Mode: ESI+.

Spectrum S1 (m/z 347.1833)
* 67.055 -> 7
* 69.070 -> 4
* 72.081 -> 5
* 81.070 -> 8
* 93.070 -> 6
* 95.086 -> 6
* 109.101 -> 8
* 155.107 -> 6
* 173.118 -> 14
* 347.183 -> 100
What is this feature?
Tentative composition C18H28NaO5+. Elutes at 255 s.
Peak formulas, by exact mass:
- 347.183 precursor
- 173.118 C9H17O3+
- 155.107 C9H15O2+
- 109.101 C8H13+
- 95.086 C7H11+
- 93.070 C7H9+
- 81.070 C6H9+
- 69.070 C5H9+
- 67.055 C5H7+

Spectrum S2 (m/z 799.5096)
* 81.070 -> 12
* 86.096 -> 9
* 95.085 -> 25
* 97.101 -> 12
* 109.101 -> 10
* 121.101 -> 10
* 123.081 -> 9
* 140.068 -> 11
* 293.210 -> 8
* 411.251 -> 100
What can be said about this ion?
Ion formula C48H72NaO8+; adduct and structure open. This scan alone may not settle the call. Elutes at 289 s.
Peak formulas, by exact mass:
- 123.081 C8H11O+
- 109.101 C8H13+
- 97.101 C7H13+
- 95.085 C7H11+
- 81.070 C6H9+

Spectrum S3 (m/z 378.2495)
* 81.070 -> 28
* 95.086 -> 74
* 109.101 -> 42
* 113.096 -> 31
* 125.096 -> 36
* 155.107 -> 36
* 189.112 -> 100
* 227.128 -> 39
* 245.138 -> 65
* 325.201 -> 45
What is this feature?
Small ions: 109.101 C8H13+, 95.086 C7H11+, 81.070 C6H9+. Formula candidates: C18H36NO7+, score 0.47. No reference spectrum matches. Elutes at 254 s.

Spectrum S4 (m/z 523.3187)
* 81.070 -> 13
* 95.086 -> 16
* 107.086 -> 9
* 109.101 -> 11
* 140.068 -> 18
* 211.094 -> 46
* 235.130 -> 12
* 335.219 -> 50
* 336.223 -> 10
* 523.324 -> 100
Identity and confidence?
Small ions: 109.101 C8H13+, 107.086 C8H11+, 95.086 C7H11+, 81.070 C6H9+. No formula scored well. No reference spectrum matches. Elutes at 294 s.

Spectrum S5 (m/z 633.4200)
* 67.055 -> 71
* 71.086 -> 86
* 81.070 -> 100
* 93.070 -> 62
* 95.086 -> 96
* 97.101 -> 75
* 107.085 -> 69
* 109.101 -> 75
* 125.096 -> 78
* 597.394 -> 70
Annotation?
Formula candidates: C33H61O11+, score 0.82; C34H57N4O7+, score 0.13. Top candidate: [M+H]+ of C33H60O11. Assuming C33H61O11+: main product ions: 125.096 C8H13O+, 109.101 C8H13+, 107.085 C8H11+, 97.101 C7H13+, 95.086 C7H11+, 93.070 C7H9+, 81.070 C6H9+, 71.086 C5H11+, 67.055 C5H7+. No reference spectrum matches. Elutes at 326 s.

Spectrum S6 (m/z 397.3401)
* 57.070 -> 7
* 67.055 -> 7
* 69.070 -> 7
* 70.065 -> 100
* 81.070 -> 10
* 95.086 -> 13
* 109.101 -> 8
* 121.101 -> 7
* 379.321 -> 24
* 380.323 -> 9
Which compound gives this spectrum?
Small ions: 109.101 C8H13+, 95.086 C7H11+, 81.070 C6H9+, 70.065 C4H8N+, 69.070 C5H9+, 67.055 C5H7+, 57.070 C4H9+. Commonly read as 70.065 (proline immonium), though other structures fit. Formula candidates: C23H45N2O3+, score 0.14. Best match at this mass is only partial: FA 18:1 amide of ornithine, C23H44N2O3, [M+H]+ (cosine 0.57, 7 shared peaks). Elutes at 328 s.

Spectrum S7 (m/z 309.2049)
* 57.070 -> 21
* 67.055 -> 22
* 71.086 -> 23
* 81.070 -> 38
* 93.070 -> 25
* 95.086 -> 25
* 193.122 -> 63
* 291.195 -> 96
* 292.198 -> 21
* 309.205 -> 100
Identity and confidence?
Tentatively the lipid FA 18:4;O2 (C18H28O4, [M+H]+). Elutes at 287 s.
Peak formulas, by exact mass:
- 309.205 precursor
- 291.195 C18H27O3+
- 193.122 C12H17O2+
- 95.086 C7H11+
- 93.070 C7H9+
- 81.070 C6H9+
- 71.086 C5H11+
- 67.055 C5H7+
- 57.070 C4H9+

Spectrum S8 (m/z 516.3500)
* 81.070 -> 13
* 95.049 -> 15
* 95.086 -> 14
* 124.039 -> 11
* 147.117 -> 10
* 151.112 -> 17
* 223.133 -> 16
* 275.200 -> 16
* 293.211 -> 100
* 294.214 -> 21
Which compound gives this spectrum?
Small ions: 147.117 C11H15+, 95.086 C7H11+, 81.070 C6H9+. Formula candidates: C27H50NO8+, score 0.11. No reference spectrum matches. Elutes at 296 s.

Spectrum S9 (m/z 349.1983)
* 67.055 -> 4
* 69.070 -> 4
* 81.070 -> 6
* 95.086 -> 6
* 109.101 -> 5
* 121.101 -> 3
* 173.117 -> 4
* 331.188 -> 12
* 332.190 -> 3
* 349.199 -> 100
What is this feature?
C18H30NaO5+; most likely C18H30O5 as [M+Na]+. No structure assigned. This scan alone may not settle the call. Elutes at 266 s.
Peak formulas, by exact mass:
- 349.199 precursor
- 331.188 C18H28NaO4+
- 173.117 C9H17O3+
- 109.101 C8H13+
- 95.086 C7H11+
- 81.070 C6H9+
- 69.070 C5H9+
- 67.055 C5H7+

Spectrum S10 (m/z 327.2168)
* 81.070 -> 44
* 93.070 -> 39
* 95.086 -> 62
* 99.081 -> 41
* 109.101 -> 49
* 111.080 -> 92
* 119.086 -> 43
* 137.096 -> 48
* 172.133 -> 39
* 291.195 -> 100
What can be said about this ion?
C18H31O5+; most likely C18H30O5 as [M+H]+. No structure assigned. This ion alone may not settle the call. Elutes at 271 s.
Peak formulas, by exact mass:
- 291.195 C18H27O3+
- 137.096 C9H13O+
- 119.086 C9H11+
- 111.080 C7H11O+
- 109.101 C8H13+
- 99.081 C6H11O+
- 95.086 C7H11+
- 93.070 C7H9+
- 81.070 C6H9+

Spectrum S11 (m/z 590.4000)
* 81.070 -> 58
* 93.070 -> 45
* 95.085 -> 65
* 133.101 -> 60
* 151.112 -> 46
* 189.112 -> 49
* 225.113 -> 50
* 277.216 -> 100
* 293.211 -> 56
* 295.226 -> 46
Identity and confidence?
Small ions: 95.085 C7H11+, 93.070 C7H9+, 81.070 C6H9+. Formula candidates: C29H56N3O9+, score 0.09. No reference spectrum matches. Elutes at 271 s.

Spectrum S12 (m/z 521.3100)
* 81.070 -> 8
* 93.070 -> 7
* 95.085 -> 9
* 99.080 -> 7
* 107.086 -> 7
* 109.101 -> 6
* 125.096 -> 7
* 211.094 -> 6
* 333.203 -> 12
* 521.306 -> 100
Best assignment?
Small ions: 109.101 C8H13+, 107.086 C8H11+, 95.085 C7H11+, 93.070 C7H9+, 81.070 C6H9+. No formula scored well. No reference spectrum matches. Elutes at 296 s.

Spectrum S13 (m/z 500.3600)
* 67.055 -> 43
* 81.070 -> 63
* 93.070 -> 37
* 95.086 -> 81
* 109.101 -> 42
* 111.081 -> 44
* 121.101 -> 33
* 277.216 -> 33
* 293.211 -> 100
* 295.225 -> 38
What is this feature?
Tentative composition C27H50NO7+. Elutes at 313 s.
Peak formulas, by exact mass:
- 295.225 C18H31O3+
- 293.211 C18H29O3+
- 277.216 C18H29O2+
- 111.081 C7H11O+
- 109.101 C8H13+
- 95.086 C7H11+
- 93.070 C7H9+
- 81.070 C6H9+
- 67.055 C5H7+

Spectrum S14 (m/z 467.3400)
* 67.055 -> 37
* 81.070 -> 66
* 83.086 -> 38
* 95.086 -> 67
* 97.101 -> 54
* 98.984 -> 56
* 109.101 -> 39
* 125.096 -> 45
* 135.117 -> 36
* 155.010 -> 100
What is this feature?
Small ions: 135.117 C10H15+, 109.101 C8H13+, 97.101 C7H13+, 95.086 C7H11+, 83.086 C6H11+, 81.070 C6H9+, 67.055 C5H7+. No formula scored well. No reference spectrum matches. Elutes at 317 s.

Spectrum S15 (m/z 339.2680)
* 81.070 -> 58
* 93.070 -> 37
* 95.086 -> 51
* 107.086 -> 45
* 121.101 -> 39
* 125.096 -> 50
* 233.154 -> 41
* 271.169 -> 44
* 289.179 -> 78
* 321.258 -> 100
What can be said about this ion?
Tentative composition C24H35O+. Elutes at 298 s.
Peak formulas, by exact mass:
- 321.258 C24H33+
- 125.096 C8H13O+
- 107.086 C8H11+
- 95.086 C7H11+
- 93.070 C7H9+
- 81.070 C6H9+

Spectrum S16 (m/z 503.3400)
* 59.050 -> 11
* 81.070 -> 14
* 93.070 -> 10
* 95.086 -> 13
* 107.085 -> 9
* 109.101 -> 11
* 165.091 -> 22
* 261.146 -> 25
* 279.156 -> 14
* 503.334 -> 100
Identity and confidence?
Small ions: 109.101 C8H13+, 107.085 C8H11+, 95.086 C7H11+, 93.070 C7H9+, 81.070 C6H9+, 59.050 C3H7O+. No formula scored well. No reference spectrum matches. Elutes at 331 s.

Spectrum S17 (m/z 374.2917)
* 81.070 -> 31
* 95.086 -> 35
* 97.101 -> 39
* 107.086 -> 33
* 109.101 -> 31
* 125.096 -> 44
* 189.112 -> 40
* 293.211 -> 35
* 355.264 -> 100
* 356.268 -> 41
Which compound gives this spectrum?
Tentative composition C20H40NO5+. Elutes at 246 s.
Peak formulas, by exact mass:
- 293.211 C18H29O3+
- 189.112 C9H17O4+
- 125.096 C8H13O+
- 109.101 C8H13+
- 107.086 C8H11+
- 97.101 C7H13+
- 95.086 C7H11+
- 81.070 C6H9+

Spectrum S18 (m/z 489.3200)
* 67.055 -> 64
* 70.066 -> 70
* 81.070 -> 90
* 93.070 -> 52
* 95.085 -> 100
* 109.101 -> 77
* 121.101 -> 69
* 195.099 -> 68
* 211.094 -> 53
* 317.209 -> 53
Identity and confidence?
Small ions: 109.101 C8H13+, 95.085 C7H11+, 93.070 C7H9+, 81.070 C6H9+, 70.066 C4H8N+, 67.055 C5H7+. Commonly read as 70.066 (proline immonium), though other structures fit. No formula scored well. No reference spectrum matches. Elutes at 331 s.

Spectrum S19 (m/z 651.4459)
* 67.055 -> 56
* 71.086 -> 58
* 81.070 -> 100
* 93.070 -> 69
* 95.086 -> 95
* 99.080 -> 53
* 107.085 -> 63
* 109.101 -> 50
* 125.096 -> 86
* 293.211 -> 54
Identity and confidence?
Small ions: 109.101 C8H13+, 107.085 C8H11+, 95.086 C7H11+, 93.070 C7H9+, 81.070 C6H9+, 71.086 C5H11+, 67.055 C5H7+. No formula scored well. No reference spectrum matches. Elutes at 320 s.

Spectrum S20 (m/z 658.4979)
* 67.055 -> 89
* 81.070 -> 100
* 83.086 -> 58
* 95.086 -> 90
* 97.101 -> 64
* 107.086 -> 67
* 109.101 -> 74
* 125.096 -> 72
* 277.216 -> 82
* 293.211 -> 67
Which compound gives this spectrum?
Small ions: 109.101 C8H13+, 107.086 C8H11+, 97.101 C7H13+, 95.086 C7H11+, 83.086 C6H11+, 81.070 C6H9+, 67.055 C5H7+. No formula scored well. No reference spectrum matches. Elutes at 322 s.

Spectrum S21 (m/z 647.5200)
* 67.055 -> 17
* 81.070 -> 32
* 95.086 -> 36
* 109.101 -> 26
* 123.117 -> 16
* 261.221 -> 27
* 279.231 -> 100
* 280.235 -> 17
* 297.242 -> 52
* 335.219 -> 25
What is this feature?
Small ions: 123.117 C9H15+, 109.101 C8H13+, 95.086 C7H11+, 81.070 C6H9+, 67.055 C5H7+. Formula candidates: C35H71N2O8+, score 0.35. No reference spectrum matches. Elutes at 295 s.

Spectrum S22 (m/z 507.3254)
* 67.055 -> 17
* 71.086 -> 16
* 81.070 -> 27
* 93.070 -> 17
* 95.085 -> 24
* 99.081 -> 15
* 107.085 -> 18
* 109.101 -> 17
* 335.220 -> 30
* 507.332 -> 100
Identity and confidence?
Small ions: 109.101 C8H13+, 107.085 C8H11+, 95.085 C7H11+, 93.070 C7H9+, 81.070 C6H9+, 71.086 C5H11+, 67.055 C5H7+. No formula scored well. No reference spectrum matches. Elutes at 301 s.

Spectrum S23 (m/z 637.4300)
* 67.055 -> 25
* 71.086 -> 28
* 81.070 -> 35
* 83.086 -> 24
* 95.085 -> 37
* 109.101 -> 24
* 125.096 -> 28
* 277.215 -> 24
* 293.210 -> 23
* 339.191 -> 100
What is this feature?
Tentative composition C36H61O9+. This ion alone may not settle the call. Elutes at 317 s.
Peak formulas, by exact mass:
- 293.210 C18H29O3+
- 277.215 C18H29O2+
- 125.096 C8H13O+
- 109.101 C8H13+
- 95.085 C7H11+
- 83.086 C6H11+
- 81.070 C6H9+
- 71.086 C5H11+
- 67.055 C5H7+

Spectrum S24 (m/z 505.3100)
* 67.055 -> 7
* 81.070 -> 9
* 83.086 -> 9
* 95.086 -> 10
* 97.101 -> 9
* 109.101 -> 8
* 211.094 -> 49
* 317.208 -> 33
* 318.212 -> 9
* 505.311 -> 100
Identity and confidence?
C27H46NaO7+; most likely C27H46O7 as [M+Na]+. No structure assigned. Elutes at 319 s.
Peak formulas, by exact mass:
- 505.311 precursor
- 317.208 C18H30NaO3+
- 211.094 C9H16NaO4+
- 109.101 C8H13+
- 97.101 C7H13+
- 95.086 C7H11+
- 83.086 C6H11+
- 81.070 C6H9+
- 67.055 C5H7+

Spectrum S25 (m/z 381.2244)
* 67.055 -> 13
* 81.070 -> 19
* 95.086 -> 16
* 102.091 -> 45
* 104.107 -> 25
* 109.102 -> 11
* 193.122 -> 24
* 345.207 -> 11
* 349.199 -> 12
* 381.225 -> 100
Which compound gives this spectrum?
Tentative composition C19H34NaO6+. This ion alone may not settle the call. Elutes at 290 s.
Peak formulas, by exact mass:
- 381.225 precursor
- 349.199 C18H30NaO5+
- 193.122 C12H17O2+
- 109.102 C8H13+
- 95.086 C7H11+
- 81.070 C6H9+
- 67.055 C5H7+

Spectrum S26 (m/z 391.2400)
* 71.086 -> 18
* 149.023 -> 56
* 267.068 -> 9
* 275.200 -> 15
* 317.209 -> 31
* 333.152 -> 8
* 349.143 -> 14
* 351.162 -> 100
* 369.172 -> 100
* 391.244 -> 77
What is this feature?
Small ions: 71.086 C5H11+. No formula scored well. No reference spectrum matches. Elutes at 322 s.

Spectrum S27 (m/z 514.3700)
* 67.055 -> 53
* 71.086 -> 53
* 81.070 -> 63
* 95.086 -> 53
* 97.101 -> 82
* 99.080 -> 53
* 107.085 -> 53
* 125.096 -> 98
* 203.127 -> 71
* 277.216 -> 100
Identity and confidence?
Tentative composition C28H52NO7+. Elutes at 331 s.
Peak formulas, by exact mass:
- 277.216 C18H29O2+
- 203.127 C10H19O4+
- 125.096 C8H13O+
- 107.085 C8H11+
- 99.080 C6H11O+
- 97.101 C7H13+
- 95.086 C7H11+
- 81.070 C6H9+
- 71.086 C5H11+
- 67.055 C5H7+

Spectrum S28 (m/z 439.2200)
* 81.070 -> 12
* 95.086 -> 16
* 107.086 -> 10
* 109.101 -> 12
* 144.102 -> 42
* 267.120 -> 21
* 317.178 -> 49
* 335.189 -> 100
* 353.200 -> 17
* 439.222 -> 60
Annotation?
Small ions: 109.101 C8H13+, 107.086 C8H11+, 95.086 C7H11+, 81.070 C6H9+. No formula scored well. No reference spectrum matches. Elutes at 252 s.

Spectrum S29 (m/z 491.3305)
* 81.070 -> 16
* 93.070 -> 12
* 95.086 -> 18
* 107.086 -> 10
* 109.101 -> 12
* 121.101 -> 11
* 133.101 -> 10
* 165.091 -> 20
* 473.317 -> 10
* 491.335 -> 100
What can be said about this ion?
Small ions: 109.101 C8H13+, 107.086 C8H11+, 95.086 C7H11+, 93.070 C7H9+, 81.070 C6H9+. No formula scored well. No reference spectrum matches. Elutes at 323 s.

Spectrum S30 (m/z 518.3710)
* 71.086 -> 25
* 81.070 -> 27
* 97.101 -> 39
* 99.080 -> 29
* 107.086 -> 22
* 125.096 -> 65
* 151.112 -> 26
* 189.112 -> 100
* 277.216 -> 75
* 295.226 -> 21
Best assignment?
Small ions: 107.086 C8H11+, 97.101 C7H13+, 81.070 C6H9+, 71.086 C5H11+. No formula scored well. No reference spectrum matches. Elutes at 286 s.

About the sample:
Organism or sample type: Mus musculus
Instrument: Q Exactive
Preparation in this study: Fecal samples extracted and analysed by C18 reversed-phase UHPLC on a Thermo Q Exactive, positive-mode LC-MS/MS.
Run details: treatment: control (no sleep disruption); material: feces; time: before sleep disruption; strain: C57BL/6N; latitude and longitude as deposited: 42.06 N, 87.67 W; method: C18 RP UHPLC, Q Exactive, positive mode; medium: regular chow diet
Study: ONR MouseStudy
Accession: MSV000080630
